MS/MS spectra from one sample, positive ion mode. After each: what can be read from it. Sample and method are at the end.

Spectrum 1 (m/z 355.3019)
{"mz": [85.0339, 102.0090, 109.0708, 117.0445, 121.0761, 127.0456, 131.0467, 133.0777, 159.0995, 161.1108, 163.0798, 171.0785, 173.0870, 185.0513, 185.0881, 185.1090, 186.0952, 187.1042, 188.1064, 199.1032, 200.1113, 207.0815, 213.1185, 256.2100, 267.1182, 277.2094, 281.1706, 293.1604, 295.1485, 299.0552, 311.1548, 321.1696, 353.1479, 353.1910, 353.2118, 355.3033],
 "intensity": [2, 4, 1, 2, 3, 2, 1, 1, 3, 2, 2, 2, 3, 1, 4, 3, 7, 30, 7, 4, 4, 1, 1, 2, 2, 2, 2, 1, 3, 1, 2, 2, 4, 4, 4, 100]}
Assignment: Fragments with one fitting formula: 121.0761 C7H9N2+, 117.0445 C7H5N2+. Formula: undetermined. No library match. RT = 8.9 min

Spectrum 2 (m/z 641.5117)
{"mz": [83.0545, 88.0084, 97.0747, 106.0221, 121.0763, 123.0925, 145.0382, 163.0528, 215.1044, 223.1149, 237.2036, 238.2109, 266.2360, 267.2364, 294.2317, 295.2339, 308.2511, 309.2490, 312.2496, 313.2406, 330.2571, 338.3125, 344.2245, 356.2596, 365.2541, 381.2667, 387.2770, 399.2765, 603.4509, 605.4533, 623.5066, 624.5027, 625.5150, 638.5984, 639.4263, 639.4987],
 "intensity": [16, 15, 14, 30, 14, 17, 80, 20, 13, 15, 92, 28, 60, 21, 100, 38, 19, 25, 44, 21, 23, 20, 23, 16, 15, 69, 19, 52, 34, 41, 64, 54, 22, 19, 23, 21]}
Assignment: Fragments with one fitting formula: 123.0925 C7H11N2+, 121.0763 C7H9N2+. Formula: undetermined. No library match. RT = 9.1 min

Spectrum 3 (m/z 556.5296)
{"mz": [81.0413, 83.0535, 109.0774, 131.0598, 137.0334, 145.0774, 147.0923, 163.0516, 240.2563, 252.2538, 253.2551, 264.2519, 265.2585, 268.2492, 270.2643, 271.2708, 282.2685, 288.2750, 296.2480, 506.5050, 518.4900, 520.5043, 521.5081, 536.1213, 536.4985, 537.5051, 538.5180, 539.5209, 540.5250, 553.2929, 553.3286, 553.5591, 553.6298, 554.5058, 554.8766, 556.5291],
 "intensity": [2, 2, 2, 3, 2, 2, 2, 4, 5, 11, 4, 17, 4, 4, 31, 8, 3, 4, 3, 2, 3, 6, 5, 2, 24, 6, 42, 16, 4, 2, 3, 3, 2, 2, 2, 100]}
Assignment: Mass differences fit H2O to 538.5180, 2 H2O to 520.5043. Fragments with one fitting formula: 131.0598 C8H7N2+. Formula: undetermined. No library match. RT = 9.1 min

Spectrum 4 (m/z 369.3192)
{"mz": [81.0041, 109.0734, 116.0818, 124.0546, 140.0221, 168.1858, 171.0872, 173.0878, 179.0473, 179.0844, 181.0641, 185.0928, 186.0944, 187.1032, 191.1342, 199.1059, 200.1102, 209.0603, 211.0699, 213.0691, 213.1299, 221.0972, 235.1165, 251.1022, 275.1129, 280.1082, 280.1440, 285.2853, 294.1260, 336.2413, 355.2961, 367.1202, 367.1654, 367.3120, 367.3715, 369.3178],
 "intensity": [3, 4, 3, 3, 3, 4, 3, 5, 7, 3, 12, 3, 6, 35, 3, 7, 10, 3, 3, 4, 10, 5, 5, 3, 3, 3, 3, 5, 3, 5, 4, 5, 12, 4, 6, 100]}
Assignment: Fragments with one fitting formula: 116.0818 C4H10N3O+. Formula: undetermined. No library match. RT = 9.2 min

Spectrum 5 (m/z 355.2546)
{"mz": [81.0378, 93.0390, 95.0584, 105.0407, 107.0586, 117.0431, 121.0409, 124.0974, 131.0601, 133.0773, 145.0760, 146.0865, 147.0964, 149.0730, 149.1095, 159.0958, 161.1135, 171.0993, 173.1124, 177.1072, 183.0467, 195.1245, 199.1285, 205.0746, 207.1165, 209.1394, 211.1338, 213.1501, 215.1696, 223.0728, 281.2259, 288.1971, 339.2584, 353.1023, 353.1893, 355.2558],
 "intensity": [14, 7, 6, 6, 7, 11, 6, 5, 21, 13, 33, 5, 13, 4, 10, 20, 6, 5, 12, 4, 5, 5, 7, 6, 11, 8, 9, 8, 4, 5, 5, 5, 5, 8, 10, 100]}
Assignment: Fragments with one fitting formula: 145.0760 C9H9N2+, 131.0601 C8H7N2+. Formula: undetermined. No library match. RT = 9.1 min

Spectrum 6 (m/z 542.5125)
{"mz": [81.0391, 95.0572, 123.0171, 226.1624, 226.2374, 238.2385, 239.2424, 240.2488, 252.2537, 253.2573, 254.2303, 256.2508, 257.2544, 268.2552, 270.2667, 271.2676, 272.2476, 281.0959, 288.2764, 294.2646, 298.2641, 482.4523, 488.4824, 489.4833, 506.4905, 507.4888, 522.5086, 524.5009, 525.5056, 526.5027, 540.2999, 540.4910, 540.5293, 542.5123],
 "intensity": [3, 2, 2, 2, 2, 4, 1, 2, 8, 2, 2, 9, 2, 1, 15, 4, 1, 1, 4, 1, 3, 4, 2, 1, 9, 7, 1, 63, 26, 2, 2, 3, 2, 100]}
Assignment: Mass differences fit H2O to 524.5009, 2 H2O to 506.4905. Formula: undetermined. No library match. RT = 9.0 min

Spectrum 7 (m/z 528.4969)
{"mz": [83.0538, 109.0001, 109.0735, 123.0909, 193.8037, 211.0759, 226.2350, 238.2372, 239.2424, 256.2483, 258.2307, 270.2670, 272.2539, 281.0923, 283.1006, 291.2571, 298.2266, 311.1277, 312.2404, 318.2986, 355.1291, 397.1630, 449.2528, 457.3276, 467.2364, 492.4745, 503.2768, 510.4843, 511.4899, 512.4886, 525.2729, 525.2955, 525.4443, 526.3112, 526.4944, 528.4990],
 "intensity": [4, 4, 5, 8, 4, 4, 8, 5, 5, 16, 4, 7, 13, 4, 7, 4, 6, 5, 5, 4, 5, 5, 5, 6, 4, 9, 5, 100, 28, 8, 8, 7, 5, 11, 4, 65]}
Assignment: Mass differences fit H2O to 510.4843. Fragments with one fitting formula: 123.0909 C7H11N2+. Formula: undetermined. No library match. RT = 9.0 min

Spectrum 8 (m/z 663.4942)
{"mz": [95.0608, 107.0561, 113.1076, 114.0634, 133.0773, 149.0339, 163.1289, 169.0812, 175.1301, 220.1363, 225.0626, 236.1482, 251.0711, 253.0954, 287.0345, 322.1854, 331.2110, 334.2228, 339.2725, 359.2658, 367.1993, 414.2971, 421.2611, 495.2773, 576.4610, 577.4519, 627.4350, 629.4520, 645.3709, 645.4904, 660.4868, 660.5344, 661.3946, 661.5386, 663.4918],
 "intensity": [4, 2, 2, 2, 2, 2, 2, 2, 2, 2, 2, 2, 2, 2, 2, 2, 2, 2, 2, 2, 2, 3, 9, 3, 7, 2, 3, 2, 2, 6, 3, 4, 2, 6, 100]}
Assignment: Fragments with one fitting formula: 113.1076 C6H13N2+, 95.0608 C5H7N2+. Formula: undetermined. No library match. RT = 9.0 min

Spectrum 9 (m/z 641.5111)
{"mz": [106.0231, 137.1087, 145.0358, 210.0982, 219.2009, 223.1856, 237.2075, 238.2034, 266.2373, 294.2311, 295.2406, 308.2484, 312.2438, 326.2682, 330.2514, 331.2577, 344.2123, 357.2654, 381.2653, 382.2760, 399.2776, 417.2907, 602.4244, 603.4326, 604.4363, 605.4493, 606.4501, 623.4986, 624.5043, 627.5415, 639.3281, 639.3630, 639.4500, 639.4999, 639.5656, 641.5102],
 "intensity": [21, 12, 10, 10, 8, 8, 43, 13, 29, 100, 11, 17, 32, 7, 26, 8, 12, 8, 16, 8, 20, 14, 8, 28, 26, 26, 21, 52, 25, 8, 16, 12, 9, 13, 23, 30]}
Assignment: Mass differences fit H2O to 623.4986. Candidate ion formulas, none certain: C36H69N2O7+ 0.60. If right, neutral C36H68N2O7, [M+H]+. Assuming C36H69N2O7+: main product ions: 623.4986 C36H67N2O6+, 381.2653 C22H37O5+, 357.2654 C20H37O5+, 326.2682 C19H36NO3+, 295.2406 C22H31+, 210.0982 C7H16NO6+. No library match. RT = 9.0 min

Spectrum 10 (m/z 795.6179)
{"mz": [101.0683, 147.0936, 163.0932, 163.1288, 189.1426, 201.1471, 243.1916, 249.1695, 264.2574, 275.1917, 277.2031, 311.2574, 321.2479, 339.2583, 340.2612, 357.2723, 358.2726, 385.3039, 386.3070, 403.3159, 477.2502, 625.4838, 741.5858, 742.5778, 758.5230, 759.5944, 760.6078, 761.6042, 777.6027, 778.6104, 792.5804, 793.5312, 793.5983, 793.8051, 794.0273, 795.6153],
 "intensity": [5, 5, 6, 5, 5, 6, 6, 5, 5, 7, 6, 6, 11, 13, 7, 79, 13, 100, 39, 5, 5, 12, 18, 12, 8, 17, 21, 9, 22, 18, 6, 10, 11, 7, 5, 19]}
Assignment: Best ion formula, uncertain: C50H83O7+. Much of the strong signal is not assigned to this ion. RT = 9.0 min

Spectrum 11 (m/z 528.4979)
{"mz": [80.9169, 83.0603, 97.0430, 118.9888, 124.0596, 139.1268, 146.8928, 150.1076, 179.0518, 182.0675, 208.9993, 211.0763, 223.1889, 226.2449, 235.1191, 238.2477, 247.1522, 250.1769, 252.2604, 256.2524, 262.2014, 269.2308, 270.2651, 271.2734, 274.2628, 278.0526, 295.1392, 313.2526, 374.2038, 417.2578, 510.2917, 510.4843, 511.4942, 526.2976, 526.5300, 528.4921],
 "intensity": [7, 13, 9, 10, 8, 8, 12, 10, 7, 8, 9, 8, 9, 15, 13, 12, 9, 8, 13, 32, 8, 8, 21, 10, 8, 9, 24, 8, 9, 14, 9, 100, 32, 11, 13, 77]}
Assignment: Mass differences fit H2O to 510.4843. Fragments with one fitting formula: 83.0603 C4H7N2+. Formula: undetermined. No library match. RT = 9.0 min

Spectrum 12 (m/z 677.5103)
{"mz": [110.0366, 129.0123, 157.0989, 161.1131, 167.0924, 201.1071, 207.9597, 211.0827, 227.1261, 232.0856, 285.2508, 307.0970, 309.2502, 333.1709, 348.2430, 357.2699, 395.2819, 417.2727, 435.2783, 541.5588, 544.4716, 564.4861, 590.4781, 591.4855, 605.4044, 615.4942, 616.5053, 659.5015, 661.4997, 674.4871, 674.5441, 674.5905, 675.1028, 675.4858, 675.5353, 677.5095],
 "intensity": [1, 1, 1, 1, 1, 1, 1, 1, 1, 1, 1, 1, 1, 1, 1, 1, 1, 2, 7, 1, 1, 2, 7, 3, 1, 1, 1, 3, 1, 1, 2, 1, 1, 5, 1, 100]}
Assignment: Best ion formula, uncertain: C37H70N2NaO7+. RT = 9.3 min

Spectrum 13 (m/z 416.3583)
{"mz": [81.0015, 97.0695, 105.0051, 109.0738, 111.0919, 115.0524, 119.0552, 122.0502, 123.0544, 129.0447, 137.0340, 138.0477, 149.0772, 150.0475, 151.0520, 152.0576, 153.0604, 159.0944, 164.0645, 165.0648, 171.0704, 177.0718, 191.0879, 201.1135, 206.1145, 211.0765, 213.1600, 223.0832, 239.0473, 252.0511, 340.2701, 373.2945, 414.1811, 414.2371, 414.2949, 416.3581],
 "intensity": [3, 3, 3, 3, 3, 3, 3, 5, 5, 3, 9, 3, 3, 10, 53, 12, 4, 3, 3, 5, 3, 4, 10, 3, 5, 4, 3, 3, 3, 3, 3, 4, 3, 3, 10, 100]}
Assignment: Fragments with one fitting formula: 129.0447 C8H5N2+, 111.0919 C6H11N2+. Formula: undetermined. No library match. RT = 9.2 min

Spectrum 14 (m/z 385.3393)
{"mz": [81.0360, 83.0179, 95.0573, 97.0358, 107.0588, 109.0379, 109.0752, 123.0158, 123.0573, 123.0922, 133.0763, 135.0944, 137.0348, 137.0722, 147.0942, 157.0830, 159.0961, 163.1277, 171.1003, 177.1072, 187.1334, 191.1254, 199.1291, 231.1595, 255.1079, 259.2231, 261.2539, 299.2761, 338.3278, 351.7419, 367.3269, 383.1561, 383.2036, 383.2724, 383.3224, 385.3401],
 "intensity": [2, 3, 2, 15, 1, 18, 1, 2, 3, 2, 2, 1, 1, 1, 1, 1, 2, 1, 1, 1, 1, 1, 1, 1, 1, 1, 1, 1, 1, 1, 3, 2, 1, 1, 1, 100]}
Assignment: Mass differences fit H2O to 367.3269. Fragments with one fitting formula: 133.0763 C8H9N2+, 123.0922 C7H11N2+, 109.0752 C6H9N2+. Formula: undetermined. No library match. RT = 9.2 min

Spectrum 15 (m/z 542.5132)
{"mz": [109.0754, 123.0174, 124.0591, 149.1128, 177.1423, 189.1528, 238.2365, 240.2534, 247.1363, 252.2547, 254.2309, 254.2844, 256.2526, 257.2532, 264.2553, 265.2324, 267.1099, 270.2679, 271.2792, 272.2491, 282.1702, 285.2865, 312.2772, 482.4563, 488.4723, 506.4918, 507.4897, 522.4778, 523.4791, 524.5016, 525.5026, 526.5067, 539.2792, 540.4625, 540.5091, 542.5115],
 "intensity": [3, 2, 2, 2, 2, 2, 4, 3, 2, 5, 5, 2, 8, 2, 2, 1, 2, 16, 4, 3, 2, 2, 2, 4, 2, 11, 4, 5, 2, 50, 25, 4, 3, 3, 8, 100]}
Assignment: Mass differences fit H2O to 524.5016. Fragments with one fitting formula: 109.0754 C6H9N2+. Formula: undetermined. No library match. RT = 9.0 min

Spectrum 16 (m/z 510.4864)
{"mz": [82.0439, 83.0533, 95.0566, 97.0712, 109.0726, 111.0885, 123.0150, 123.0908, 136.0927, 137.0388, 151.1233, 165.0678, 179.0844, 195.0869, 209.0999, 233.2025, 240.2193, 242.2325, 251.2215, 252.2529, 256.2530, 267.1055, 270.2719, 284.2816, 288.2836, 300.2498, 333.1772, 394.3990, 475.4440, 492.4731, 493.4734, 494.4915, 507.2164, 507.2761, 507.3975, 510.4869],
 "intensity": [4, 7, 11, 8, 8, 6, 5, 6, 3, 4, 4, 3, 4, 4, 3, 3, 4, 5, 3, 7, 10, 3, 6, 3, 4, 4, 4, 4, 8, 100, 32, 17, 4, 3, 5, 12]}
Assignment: Mass differences fit H2O to 492.4731. Fragments with one fitting formula: 123.0908 C7H11N2+. Formula: undetermined. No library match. RT = 9.3 min

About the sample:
Sample origin: Homo sapiens
Acquired on: maXis
Run details: material: feces on swab; treatment: storage in 95% ethanol
Dataset: 20200205 FecalKit LCMS Evaluation
